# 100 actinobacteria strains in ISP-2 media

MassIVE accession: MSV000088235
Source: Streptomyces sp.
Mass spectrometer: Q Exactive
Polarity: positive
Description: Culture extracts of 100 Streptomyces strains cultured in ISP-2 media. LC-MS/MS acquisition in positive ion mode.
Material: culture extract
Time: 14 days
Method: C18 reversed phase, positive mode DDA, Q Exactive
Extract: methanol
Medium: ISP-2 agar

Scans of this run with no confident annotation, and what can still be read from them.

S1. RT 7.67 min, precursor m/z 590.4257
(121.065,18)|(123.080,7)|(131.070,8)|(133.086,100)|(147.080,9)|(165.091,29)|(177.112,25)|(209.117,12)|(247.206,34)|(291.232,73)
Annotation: [M+NH4]+ of C31H56O9; a weak lead is CCCCCCCCCc1ccc(OCCOCCOCCOCCOCCOCCOCCOCCO)cc1 or something close to it. Confidence 0.52.
Candidates for C31H56O9 [M+NH4]+, with the chance of each: CCCCCCCCCc1ccc(OCCOCCOCCOCCOCCOCCOCCOCCO)cc1: 0.32; CCCCCCC(C)(C)c1ccc(OCCOCCOCCOCCOCCOCCOCCOCCO)cc1: 0.06; CCC(C)CCC(CC)c1ccc(OCCOCCOCCOCCOCCOCCOCCOCCO)cc1: 0.04; CCCCC(CCCC)c1ccc(OCCOCCOCCOCCOCCOCCOCCOCCO)cc1: 0.04; CCCCCC(C)(CC)c1ccc(OCCOCCOCCOCCOCCOCCOCCOCCO)cc1: 0.03; not listed: 0.51
Peaks: 291.232 C19H31O2+; 247.206 C17H27O+; 209.117 C12H17O3+; 165.091 C10H13O2+; 147.080 C10H11O+; 131.070 C6H11O3+; 123.080 C8H11O+; 121.065 C8H9O+

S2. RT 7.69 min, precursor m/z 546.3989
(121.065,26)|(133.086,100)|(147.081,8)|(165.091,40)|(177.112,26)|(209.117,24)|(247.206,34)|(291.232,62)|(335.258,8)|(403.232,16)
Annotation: [M+NH4]+ of C29H52O8; a weak lead is CCCCCCCCCc1ccc(OCCOCCOCCOCCOCCOCCOCCO)cc1 or something close to it. Confidence 0.51.
Candidates for C29H52O8 [M+NH4]+, with the chance of each: CCCCCCCCCc1ccc(OCCOCCOCCOCCOCCOCCOCCO)cc1: 0.21; CCCCCCC(C)(C)c1ccc(OCCOCCOCCOCCOCCOCCOCCO)cc1: 0.17; not listed: 0.62
Peaks: 403.232 C20H35O8+ (loss of C9H21N); 291.232 C19H31O2+; 247.206 C17H27O+; 209.117 C12H17O3+; 165.091 C10H13O2+; 147.081 C10H11O+; 121.065 C8H9O+

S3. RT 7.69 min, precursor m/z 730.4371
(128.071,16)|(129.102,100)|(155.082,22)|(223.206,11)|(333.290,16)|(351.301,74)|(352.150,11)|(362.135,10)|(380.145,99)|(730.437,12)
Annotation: Ion C38H60N5O9+, likely [M+H]+ of C38H59N5O9; structure open. Confidence 0.81.
Peaks: 730.437 C38H60N5O9+ (precursor); 362.135 C17H20N3O6+; 352.150 C16H22N3O6+; 351.301 C21H39N2O2+; 333.290 C21H37N2O+; 223.206 C15H27O+; 155.082 C7H11N2O2+; 129.102 C6H13N2O+; 128.071 C6H10NO2+

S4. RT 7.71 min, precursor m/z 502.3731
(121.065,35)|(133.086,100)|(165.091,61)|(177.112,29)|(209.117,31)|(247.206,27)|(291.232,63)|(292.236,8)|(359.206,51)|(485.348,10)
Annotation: [M+NH4]+ of C27H48O7; a weak lead is CCCCCCCCCc1ccc(OCCOCCOCCOCCOCCOCCO)cc1 or something close to it. Likely class: Benzene and substituted derivatives. Confidence 0.51.
Candidates for C27H48O7 [M+NH4]+, with the chance of each: CCCCCCCCCc1ccc(OCCOCCOCCOCCOCCOCCO)cc1: 0.37; CCCCCCC(C)(C)c1ccc(OCCOCCOCCOCCOCCOCCO)cc1: 0.29; CCC(C)CCC(CC)c1ccc(OCCOCCOCCOCCOCCOCCO)cc1: 0.04; not listed: 0.30
Peaks: 485.348 C27H49O7+ (loss of NH3); 359.206 C18H31O7+ (loss of C9H21N); 247.206 C17H27O+; 209.117 C12H17O3+; 165.091 C10H13O2+; 121.065 C8H9O+

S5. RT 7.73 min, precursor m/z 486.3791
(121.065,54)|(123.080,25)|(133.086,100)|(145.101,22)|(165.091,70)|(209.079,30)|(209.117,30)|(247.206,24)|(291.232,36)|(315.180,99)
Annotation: Best ion formula, uncertain: C27H52NO6+. Confidence 0.51.
Peaks: 315.180 C16H27O6+ (loss of C11H25N); 247.206 C17H27O+; 209.117 C12H17O3+; 165.091 C10H13O2+; 145.101 C11H13+; 123.080 C8H11O+; 121.065 C8H9O+

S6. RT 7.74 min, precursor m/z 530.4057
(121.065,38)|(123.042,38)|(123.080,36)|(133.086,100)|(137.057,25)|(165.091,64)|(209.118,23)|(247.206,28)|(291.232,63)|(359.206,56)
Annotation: Candidate ion formulas, none certain: C29H56NO7+ (83% of fragment height). Under C29H56NO7+: assigned ions: 359.206 C18H31O7+, 291.232 C19H31O2+, 247.206 C17H27O+, 209.118 C12H17O3+, 165.091 C10H13O2+, 123.080 C8H11O+, 121.065 C8H9O+.

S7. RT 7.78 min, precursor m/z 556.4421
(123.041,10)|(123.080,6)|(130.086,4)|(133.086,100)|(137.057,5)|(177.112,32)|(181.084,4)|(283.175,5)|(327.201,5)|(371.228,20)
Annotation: [M+NH4]+ of C28H58O9; a weak lead is Octaethylene glycol monododecyl ether, CCCCCCCCCCCCOCCOCCOCCOCCOCCOCCOCCOCCO or something close to it. Likely class: Organooxygen compounds. Confidence 0.65.
Candidates for C28H58O9 [M+NH4]+, with the chance of each: Octaethylene glycol monododecyl ether, CCCCCCCCCCCCOCCOCCOCCOCCOCCOCCOCCOCCO: 0.65; not listed: 0.35
Peaks: 371.228 C16H35O9+ (loss of C12H27N); 327.201 C14H31O8+; 283.175 C12H27O7+; 177.112 C8H17O4+; 133.086 C6H13O3+; 123.080 C8H11O+

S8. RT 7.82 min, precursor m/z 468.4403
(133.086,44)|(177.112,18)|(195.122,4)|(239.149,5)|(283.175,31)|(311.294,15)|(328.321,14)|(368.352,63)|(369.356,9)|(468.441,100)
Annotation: Ion C29H58NO3+, likely [M+H]+ of C29H57NO3; structure open. Confidence 0.79.
Candidates for C29H57NO3 [M+H]+, with the chance of each: CCCCCCCCCCCCCCCCCC(=O)OCCN1C(C)(C)CC(O)CC1(C)C: 0.47; not listed: 0.53
Peaks: 468.441 C29H58NO3+ (precursor); 368.352 C23H46NO2+ (loss of C6H12O); 328.321 C20H42NO2+ (loss of C9H16O); 311.294 C20H39O2+ (loss of C9H19NO)

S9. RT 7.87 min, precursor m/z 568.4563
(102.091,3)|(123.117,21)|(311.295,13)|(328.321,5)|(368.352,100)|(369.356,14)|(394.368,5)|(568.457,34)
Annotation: Ion C33H62NO6+, likely [M+H]+ of C33H61NO6; structure open. Confidence 0.85.
Candidates for C33H61NO6 [M+H]+, with the chance of each: CCCCCCCCCCCCCCCCCC(=O)OCCN1C(C)(C)CC(OC(=O)CCC(=O)O)CC1(C)C (in silico): 0.21; not listed: 0.79
Peaks: 568.457 C33H62NO6+ (precursor); 394.368 C25H48NO2+ (loss of C8H14O4); 368.352 C23H46NO2+; 328.321 C20H42NO2+; 311.295 C20H39O2+; 123.117 C9H15+

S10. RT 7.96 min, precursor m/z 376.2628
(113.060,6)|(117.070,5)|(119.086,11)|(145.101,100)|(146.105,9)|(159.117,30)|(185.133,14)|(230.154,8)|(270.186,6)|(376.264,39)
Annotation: Best ion formula, uncertain: C26H34NO+. This scan alone may not settle the call. Confidence 0.75.
Peaks: 376.264 C26H34NO+ (precursor); 270.186 C18H24NO+ (loss of C8H10); 230.154 C15H20NO+ (loss of C11H14); 185.133 C14H17+ (loss of C12H17NO); 159.117 C12H15+; 145.101 C11H13+; 119.086 C9H11+; 117.070 C9H9+

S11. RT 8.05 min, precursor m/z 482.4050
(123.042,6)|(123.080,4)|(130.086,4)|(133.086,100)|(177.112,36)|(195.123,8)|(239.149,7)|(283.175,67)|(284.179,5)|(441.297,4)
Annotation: Ion C25H56NO7+, likely [M+NH4]+ of C25H52O7; structure open. Likely class: Organooxygen compounds. Confidence 0.90.
Candidates for C25H52O7 [M+NH4]+, with the chance of each: CCCCCCCCCCCCCOCCOCCOCCOCCOCCOCCO: 0.24; CCCCCCCCCCCC(C)OCCOCCOCCOCCOCCOCCO (in silico): 0.08; not listed: 0.68
Peaks: 283.175 C12H27O7+ (loss of C13H29N); 239.149 C10H23O6+; 195.123 C8H19O5+; 123.080 C8H11O+

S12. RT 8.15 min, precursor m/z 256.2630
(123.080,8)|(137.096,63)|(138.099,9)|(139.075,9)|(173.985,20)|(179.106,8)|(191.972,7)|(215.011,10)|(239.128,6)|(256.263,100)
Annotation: Unassigned.

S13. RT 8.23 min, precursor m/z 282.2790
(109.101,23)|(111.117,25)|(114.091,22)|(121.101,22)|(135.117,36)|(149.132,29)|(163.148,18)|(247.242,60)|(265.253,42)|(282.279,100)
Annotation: Tentatively the lipid FA 18:1 amide (C18H35NO, [M+H]+). Confidence 0.52.
Peaks: 282.279 C18H36NO+ (precursor); 265.253 C18H33O+ (loss of NH3); 247.242 C18H31+ (loss of H2O + NH3); 149.132 C11H17+ (loss of C7H19NO); 135.117 C10H15+ (loss of C8H21NO); 121.101 C9H13+ (loss of C9H23NO); 114.091 C6H12NO+ (loss of C12H24); 111.117 C8H15+ (loss of C10H21NO); 109.101 C8H13+ (loss of C10H23NO)

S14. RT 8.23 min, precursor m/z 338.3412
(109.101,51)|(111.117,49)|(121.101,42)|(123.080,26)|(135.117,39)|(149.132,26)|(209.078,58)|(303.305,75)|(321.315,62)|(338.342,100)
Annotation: Tentatively the lipid FA 22:1 amide (C22H43NO, [M+H]+). Confidence 0.58.
Peaks: 338.342 C22H44NO+ (precursor); 321.315 C22H41O+ (loss of NH3); 303.305 C22H39+ (loss of H2O + NH3); 149.132 C11H17+ (loss of C11H27NO); 135.117 C10H15+; 123.080 C8H11O+; 121.101 C9H13+; 111.117 C8H15+; 109.101 C8H13+

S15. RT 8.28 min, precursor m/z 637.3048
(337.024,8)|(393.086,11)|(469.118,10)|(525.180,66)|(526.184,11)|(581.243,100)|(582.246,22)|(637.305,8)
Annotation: Best ion formula, uncertain: C33H51O8P2+. Confidence 0.58.
Candidates for C33H50O8P2 [M+H]+, with the chance of each: CC(C)(C)c1ccc(OP2(=O)OCC3(CO2)COP(=O)(Oc2ccc(C(C)(C)C)cc2C(C)(C)C)OC3)c(C(C)(C)C)c1: 0.47; not listed: 0.53
Peaks: 637.305 C33H51O8P2+ (precursor); 581.243 C29H43O8P2+ (loss of C4H8); 525.180 C25H35O8P2+ (loss of C8H16); 469.118 C21H27O8P2+ (loss of C12H24); 393.086 C15H23O8P2+; 337.024 C11H15O8P2+

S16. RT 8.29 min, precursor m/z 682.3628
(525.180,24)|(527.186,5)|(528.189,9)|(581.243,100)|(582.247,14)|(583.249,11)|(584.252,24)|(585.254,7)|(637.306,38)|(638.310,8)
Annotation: Candidate ion formulas, none certain: C35H56NO10S+ (76% of fragment height). Losses from the precursor: C2H7N to 637.306.

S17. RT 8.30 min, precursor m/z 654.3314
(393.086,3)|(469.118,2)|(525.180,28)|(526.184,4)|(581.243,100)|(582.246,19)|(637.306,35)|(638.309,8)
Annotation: Best ion formula, uncertain: C33H54NO8P2+. The call may need more than this one scan. Confidence 0.65.
Candidates for C33H50O8P2 [M+NH4]+, with the chance of each: CC(C)(C)c1ccc(OP2(=O)OCC3(CO2)COP(=O)(Oc2ccc(C(C)(C)C)cc2C(C)(C)C)OC3)c(C(C)(C)C)c1: 0.30; not listed: 0.70
Peaks: 637.306 C33H51O8P2+ (loss of NH3); 581.243 C29H43O8P2+ (loss of C4H11N); 525.180 C25H35O8P2+ (loss of C8H19N)

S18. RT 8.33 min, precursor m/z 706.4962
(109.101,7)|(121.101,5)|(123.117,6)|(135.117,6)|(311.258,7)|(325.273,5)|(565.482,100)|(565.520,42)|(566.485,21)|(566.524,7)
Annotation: Fragments with one fitting formula: 135.117 C10H15+, 123.117 C9H15+, 121.101 C9H13+, 109.101 C8H13+.

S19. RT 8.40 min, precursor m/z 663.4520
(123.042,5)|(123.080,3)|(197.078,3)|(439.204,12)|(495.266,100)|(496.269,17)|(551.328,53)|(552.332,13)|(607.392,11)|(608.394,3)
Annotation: Likely Tris(2,4-di-tert-butylphenyl)phosphate, CC(C)(C)c1ccc(OP(=O)(Oc2ccc(C(C)(C)C)cc2C(C)(C)C)Oc2ccc(C(C)(C)C)cc2C(C)(C)C)c(C(C)(C)C)c1 (C42H63O4P, [M+H]+). Likely class: Organic phosphoric acids and derivatives. Confidence 0.83.
Candidates for C42H63O4P [M+H]+, with the chance of each: Tris(2,4-di-tert-butylphenyl)phosphate, CC(C)(C)c1ccc(OP(=O)(Oc2ccc(C(C)(C)C)cc2C(C)(C)C)Oc2ccc(C(C)(C)C)cc2C(C)(C)C)c(C(C)(C)C)c1: 0.83; not listed: 0.17
Peaks: 607.392 C38H56O4P+ (loss of C4H8); 551.328 C34H48O4P+ (loss of C8H16); 495.266 C30H40O4P+ (loss of C12H24); 439.204 C26H32O4P+

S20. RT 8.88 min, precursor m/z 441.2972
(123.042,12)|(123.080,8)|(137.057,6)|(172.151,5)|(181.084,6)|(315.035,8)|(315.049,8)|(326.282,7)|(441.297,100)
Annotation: Best ion formula, uncertain: C26H42NaO4+. Confidence 0.72.
Candidates for C26H42O4 [M+Na]+, with the chance of each: CCCCC=CCCCCCCCCCCCCCC1=C(O)C(=O)C(C)=C(O)C1=O: 0.27; CCCCCCCCC=CCCCCCCCCCC1=C(O)C(=O)C=C(OC)C1=O: 0.03; not listed: 0.70
Peaks: 441.297 C26H42NaO4+ (precursor); 181.084 C8H14NaO3+; 137.057 C6H10NaO2+; 123.080 C8H11O+; 123.042 C5H8NaO2+

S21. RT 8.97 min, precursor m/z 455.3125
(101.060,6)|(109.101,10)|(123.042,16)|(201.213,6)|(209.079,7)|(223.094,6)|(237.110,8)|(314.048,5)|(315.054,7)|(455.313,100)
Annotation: Best ion formula, uncertain: C27H44NaO4+. This scan alone may not settle the call. Confidence 0.69.
Peaks: 455.313 C27H44NaO4+ (precursor); 237.110 C11H18NaO4+; 223.094 C10H16NaO4+; 209.079 C9H14NaO4+; 123.042 C5H8NaO2+; 109.101 C8H13+; 101.060 C5H9O2+

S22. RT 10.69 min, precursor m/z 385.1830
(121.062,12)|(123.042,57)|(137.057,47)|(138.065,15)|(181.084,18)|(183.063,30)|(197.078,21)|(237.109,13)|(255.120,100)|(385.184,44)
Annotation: Best ion formula, uncertain: C17H30NaO8+. Confidence 0.60.
Peaks: 385.184 C17H30NaO8+ (precursor); 255.120 C11H20NaO5+ (loss of C6H10O3); 237.109 C11H18NaO4+ (loss of C6H12O4); 197.078 C8H14NaO4+ (loss of C9H16O4); 183.063 C7H12NaO4+; 181.084 C8H14NaO3+; 137.057 C6H10NaO2+; 123.042 C5H8NaO2+; 121.062 C6H10NaO+

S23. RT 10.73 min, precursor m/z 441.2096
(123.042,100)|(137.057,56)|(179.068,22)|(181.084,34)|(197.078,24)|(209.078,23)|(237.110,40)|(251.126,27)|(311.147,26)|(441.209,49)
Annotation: Ion C20H34NaO9+, likely [M+Na]+ of C20H34O9; structure open. Confidence 0.86.
Peaks: 441.209 C20H34NaO9+ (precursor); 311.147 C14H24NaO6+ (loss of C6H10O3); 251.126 C12H20NaO4+ (loss of C8H14O5); 237.110 C11H18NaO4+; 209.078 C9H14NaO4+; 197.078 C8H14NaO4+; 181.084 C8H14NaO3+; 179.068 C8H12NaO3+; 137.057 C6H10NaO2+; 123.042 C5H8NaO2+

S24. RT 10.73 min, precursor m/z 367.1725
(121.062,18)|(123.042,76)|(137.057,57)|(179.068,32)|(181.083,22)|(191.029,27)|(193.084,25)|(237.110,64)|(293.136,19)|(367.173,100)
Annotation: Ion C17H28NaO7+, likely [M+Na]+ of C17H28O7; structure open. Confidence 0.82.
Peaks: 367.173 C17H28NaO7+ (precursor); 293.136 C14H22NaO5+ (loss of C3H6O2); 237.110 C11H18NaO4+ (loss of C6H10O3); 193.084 C9H14NaO3+ (loss of C8H14O4); 181.083 C8H14NaO3+ (loss of C9H14O4); 179.068 C8H12NaO3+ (loss of C9H16O4); 137.057 C6H10NaO2+; 123.042 C5H8NaO2+; 121.062 C6H10NaO+

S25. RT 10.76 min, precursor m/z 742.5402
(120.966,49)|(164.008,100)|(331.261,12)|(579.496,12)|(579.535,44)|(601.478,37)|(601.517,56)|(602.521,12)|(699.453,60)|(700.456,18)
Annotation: Ion C39H78NNaO8P+, likely [M+Na]+ of C39H78NO8P; structure open. This scan alone may not settle the call. Confidence 0.79.
Peaks: 601.517 C37H70NaO4+ (loss of C2H8NO4P); 331.261 C20H36NaO2+; 164.008 C2H8NNaO4P+

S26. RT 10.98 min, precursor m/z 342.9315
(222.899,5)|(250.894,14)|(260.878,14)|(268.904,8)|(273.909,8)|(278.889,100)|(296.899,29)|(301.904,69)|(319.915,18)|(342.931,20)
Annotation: Reads as inorganic or metal-containing ion. Confidence 0.80.

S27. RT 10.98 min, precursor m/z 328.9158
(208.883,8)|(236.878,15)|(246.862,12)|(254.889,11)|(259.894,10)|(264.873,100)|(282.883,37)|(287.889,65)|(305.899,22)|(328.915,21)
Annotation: Reads as inorganic or metal-containing ion. Confidence 0.80.
